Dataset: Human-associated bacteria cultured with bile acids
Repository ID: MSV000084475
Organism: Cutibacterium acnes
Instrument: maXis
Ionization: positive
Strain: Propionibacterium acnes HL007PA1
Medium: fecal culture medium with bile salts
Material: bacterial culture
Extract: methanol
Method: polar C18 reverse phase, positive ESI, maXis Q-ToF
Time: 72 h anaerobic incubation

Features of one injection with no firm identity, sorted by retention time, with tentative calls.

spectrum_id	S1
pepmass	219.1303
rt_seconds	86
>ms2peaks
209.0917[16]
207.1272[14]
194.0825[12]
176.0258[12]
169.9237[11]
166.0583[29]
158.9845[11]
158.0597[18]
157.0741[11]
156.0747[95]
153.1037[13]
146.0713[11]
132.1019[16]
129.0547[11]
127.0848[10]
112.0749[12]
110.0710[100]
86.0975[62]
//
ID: The ion at 110.0710 would be the monomer if this is a proton-bound dimer. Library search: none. No confident formula.

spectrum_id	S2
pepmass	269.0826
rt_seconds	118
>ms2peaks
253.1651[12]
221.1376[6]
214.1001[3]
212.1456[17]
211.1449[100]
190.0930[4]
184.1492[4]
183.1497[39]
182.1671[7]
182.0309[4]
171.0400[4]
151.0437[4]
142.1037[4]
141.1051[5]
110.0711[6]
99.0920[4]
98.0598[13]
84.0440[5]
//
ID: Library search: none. No confident formula. Low-mass fragments fit 110.0711 C5H8N3+.

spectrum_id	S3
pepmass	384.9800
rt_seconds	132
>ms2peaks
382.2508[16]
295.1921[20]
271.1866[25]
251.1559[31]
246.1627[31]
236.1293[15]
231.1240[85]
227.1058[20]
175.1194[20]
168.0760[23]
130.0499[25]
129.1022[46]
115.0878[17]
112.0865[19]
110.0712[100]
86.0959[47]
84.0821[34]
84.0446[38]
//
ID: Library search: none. No confident formula. Low-mass fragments fit 168.0760 C7H10N3O2+, 130.0499 C5H8NO3+, 112.0865 C5H10N3+, 86.0959 C5H12N+, 84.0446 C4H6NO+.

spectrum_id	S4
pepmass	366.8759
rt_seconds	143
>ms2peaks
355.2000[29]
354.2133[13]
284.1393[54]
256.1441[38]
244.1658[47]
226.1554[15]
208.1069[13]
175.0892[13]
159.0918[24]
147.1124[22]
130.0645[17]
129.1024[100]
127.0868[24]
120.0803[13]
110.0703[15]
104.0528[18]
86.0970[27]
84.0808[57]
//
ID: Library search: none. No confident formula. Low-mass fragments fit 159.0918 C10H11N2+, 147.1124 C6H15N2O2+, 130.0645 C9H8N+, 129.1024 C6H13N2O+, 127.0868 C6H11N2O+, 120.0803 C8H10N+, 110.0703 C5H8N3+, 86.0970 C5H12N+, 84.0808 C5H10N+.

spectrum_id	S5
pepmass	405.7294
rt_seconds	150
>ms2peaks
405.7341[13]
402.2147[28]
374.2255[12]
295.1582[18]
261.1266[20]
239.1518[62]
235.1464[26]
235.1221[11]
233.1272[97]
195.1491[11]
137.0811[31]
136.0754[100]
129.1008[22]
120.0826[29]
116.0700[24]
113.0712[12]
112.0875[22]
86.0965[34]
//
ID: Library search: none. No confident formula. Low-mass fragments fit 116.0700 C5H10NO2+, 113.0712 C5H9N2O+, 86.0965 C5H12N+.

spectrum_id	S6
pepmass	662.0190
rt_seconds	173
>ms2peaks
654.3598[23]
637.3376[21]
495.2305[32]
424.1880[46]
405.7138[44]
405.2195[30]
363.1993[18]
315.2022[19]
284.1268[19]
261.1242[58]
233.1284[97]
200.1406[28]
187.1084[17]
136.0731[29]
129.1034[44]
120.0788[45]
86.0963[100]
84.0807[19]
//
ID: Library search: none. No confident formula. Low-mass fragments fit 86.0963 C5H12N+, 84.0807 C5H10N+.

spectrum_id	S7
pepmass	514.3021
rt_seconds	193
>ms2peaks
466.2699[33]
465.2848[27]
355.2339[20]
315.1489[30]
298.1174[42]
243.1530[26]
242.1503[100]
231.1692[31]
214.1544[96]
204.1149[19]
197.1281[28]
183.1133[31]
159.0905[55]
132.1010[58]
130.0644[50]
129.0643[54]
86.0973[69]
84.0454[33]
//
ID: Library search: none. No confident formula. Low-mass fragments fit 130.0644 C9H8N+, 86.0973 C5H12N+.

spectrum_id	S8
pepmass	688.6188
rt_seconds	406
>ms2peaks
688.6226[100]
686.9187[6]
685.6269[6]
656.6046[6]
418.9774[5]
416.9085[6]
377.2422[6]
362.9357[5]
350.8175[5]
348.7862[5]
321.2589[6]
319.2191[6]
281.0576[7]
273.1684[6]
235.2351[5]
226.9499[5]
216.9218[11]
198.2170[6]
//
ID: Tentative composition C42H83NNaO4+. Another ion of the same compound would help confirm this.
